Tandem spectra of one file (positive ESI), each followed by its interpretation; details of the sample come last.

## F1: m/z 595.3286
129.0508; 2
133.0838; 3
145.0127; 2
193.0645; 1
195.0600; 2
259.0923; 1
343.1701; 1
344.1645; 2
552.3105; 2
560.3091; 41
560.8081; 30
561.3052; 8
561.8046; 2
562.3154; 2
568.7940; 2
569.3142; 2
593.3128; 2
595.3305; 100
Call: Best ion formula, uncertain: C33H45N4O6+. What was isolated is the M+2 isotope of that ion. Retention time: 4.0 min.

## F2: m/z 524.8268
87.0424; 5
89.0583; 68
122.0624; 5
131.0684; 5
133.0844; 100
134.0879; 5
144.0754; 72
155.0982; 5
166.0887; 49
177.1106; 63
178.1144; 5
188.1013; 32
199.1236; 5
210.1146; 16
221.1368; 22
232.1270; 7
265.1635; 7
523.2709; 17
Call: Small ions: 144.0754 C5H10N3O2+, 89.0583 C4H9O2+. No formula scored well. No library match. Retention time: 4.0 min.

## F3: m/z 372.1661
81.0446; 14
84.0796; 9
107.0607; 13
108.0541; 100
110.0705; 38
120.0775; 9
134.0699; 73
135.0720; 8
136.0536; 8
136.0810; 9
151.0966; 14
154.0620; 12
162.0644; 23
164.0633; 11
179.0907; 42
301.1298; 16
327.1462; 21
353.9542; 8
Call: Best ion formula, uncertain: C18H22N5O4+. Retention time: 2.8 min.
Peak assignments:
- 81.0446 C4H5N2+
- 84.0796 C5H10N+
- 108.0541 C5H6N3+
- 110.0705 C5H8N3+
- 134.0699 C7H8N3+
- 151.0966 C7H11N4+
- 162.0644 C8H8N3O+
- 179.0907 C8H11N4O+
- 301.1298 C18H15N5+•

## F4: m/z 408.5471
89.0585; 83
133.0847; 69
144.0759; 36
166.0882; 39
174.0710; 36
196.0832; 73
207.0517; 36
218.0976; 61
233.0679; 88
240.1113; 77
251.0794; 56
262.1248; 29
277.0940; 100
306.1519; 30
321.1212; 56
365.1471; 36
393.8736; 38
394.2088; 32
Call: Small ions: 89.0585 C4H9O2+. No formula scored well. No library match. Retention time: 4.1 min.

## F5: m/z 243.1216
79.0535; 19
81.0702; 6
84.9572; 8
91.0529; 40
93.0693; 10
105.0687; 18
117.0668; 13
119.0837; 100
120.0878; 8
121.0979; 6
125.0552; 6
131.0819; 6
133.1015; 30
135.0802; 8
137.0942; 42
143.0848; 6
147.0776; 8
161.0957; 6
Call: Small ions: 119.0837 C9H11+, 105.0687 C8H9+, 93.0693 C7H9+, 91.0529 C7H7+, 79.0535 C6H7+. Candidate ion formulas, none certain: C12H19O5+, score 0.49. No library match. Retention time: 3.1 min.

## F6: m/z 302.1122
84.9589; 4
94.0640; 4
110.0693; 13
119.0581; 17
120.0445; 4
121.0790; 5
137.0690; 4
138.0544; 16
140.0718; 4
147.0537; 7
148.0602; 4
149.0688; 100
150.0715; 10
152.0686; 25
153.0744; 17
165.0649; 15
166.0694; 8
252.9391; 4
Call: Candidate ion formulas, none certain: C15H16N3O4+, score 0.13. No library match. Retention time: 3.1 min.

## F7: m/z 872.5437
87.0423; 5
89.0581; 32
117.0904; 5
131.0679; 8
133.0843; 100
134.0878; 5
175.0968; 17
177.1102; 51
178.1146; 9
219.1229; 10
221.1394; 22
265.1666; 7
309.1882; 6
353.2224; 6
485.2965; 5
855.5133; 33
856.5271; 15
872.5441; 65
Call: Neutral losses: NH3 to 855.5133. Small ions: 89.0581 C4H9O2+. No formula scored well. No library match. Retention time: 3.8 min.

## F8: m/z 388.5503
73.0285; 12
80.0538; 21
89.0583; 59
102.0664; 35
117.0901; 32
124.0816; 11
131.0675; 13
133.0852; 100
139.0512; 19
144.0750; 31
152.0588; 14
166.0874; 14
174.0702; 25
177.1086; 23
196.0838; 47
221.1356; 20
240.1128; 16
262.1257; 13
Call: Small ions: 144.0750 C5H10N3O2+, 117.0901 C6H13O2+, 89.0583 C4H9O2+. No formula scored well. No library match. Retention time: 4.1 min.

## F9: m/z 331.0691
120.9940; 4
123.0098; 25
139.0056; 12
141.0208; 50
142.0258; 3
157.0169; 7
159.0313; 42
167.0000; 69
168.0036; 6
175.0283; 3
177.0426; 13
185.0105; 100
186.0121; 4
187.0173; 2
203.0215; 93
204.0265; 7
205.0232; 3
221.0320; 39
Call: Likely metal adduct ion. Retention time: 0.8 min.

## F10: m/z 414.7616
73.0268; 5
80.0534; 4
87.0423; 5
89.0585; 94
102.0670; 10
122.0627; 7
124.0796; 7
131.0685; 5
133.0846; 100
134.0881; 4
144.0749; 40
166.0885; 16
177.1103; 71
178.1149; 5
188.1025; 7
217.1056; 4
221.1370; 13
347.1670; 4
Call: Small ions: 144.0749 C5H10N3O2+, 89.0585 C4H9O2+. No formula scored well. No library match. Retention time: 3.7 min.

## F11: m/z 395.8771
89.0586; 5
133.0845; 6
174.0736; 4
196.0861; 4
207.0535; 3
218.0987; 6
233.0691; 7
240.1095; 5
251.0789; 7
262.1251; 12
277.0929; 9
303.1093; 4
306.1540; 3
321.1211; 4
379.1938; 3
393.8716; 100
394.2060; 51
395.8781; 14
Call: Small ions: 89.0586 C4H9O2+. No formula scored well. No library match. Retention time: 4.1 min.

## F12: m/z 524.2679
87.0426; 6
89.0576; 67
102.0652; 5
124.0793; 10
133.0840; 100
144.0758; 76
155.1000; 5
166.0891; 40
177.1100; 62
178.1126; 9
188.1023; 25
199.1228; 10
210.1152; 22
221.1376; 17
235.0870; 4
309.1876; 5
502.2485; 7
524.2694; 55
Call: Small ions: 102.0652 C3H8N3O+, 87.0426 C4H7O2+. No formula scored well. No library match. Retention time: 4.0 min.

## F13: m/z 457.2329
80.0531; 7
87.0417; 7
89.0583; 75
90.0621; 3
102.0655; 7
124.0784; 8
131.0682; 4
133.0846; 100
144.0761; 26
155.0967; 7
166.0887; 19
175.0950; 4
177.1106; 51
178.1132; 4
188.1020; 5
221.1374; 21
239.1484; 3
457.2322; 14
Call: Small ions: 89.0583 C4H9O2+. No formula scored well. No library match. Retention time: 3.8 min.

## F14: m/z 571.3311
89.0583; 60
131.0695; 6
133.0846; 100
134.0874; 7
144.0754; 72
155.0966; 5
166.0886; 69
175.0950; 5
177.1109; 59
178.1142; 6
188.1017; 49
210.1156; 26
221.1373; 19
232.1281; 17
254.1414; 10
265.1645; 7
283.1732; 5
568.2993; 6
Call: Small ions: 144.0754 C5H10N3O2+, 131.0695 C6H11O3+, 89.0583 C4H9O2+. No formula scored well. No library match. Retention time: 4.0 min.

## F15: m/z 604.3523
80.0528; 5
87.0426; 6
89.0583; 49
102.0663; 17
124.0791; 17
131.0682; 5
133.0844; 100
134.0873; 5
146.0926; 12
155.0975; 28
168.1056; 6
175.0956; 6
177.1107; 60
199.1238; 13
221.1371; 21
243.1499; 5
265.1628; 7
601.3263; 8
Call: Small ions: 89.0583 C4H9O2+, 87.0426 C4H7O2+. No formula scored well. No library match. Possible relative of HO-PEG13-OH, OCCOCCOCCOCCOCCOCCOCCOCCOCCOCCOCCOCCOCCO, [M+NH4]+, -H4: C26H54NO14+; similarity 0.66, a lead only. Retention time: 4.1 min.

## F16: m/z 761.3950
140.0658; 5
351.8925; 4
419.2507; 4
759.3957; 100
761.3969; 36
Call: Best ion formula, uncertain: C32H66KO17+. This ion alone may not settle the call. Much of the strong signal is not assigned to this ion. Retention time: 3.7 min.

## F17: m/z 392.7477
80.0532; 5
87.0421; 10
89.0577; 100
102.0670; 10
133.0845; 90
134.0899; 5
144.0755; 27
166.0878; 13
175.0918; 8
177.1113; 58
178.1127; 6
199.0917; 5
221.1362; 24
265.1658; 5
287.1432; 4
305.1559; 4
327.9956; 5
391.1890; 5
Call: Small ions: 144.0755 C5H10N3O2+. No formula scored well. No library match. Retention time: 3.7 min.

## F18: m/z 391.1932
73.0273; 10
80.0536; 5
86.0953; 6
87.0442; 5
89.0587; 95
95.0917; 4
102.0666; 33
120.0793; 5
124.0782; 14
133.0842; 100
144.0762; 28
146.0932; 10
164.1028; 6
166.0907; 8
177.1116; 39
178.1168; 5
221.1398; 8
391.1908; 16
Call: Small ions: 89.0587 C4H9O2+, 86.0953 C5H12N+, 73.0273 C3H5O2+. No formula scored well. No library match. Retention time: 3.7 min.

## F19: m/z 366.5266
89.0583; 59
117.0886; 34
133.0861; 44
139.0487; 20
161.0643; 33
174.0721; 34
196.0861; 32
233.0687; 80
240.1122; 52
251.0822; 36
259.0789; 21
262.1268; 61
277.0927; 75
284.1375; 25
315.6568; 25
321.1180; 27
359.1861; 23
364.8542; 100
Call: Small ions: 139.0487 C6H7N2O2+, 89.0583 C4H9O2+. No formula scored well. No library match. Retention time: 4.0 min.

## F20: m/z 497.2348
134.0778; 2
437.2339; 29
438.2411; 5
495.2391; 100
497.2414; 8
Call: Ion formula C20H42KO11+; adduct and structure open. This ion alone may not settle the call. Much of the strong signal is not assigned to this ion. Retention time: 3.1 min.

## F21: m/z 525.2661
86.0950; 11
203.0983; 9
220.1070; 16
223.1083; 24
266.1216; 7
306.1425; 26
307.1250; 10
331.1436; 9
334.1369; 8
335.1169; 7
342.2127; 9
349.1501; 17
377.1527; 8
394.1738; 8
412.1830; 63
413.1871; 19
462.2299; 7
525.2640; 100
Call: Small ions: 86.0950 C5H12N+. No formula scored well. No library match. Retention time: 3.2 min.

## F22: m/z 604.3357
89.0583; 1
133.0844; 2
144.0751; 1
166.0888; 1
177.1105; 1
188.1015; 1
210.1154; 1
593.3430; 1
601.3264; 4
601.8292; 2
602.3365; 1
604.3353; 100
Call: Small ions: 144.0751 C5H10N3O2+, 89.0583 C4H9O2+. No formula scored well. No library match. Retention time: 4.1 min.

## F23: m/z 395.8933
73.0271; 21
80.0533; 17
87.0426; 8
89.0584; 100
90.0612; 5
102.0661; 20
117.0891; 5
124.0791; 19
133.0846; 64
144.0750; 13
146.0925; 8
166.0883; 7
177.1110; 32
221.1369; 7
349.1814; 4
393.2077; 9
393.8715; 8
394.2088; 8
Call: Small ions: 144.0750 C5H10N3O2+, 89.0584 C4H9O2+, 87.0426 C4H7O2+, 73.0271 C3H5O2+. No formula scored well. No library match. Retention time: 4.1 min.

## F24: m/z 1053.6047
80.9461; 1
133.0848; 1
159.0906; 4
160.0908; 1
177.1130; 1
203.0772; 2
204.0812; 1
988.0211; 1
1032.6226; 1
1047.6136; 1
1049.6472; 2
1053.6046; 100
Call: Small ions: 159.0906 C10H11N2+. No formula scored well. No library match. Retention time: 4.0 min.

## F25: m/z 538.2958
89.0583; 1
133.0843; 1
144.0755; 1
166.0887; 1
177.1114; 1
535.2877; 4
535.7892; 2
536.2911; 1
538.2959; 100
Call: Small ions: 144.0755 C5H10N3O2+, 89.0583 C4H9O2+. No formula scored well. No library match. Retention time: 4.0 min.

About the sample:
Organism: Homo sapiens
Acquired on: maXis
Preparation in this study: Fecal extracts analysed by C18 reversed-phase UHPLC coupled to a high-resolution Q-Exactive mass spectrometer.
Clinical group: Crohn's disease
Material: feces
Study: IBD Severity Part 2 Human Samples
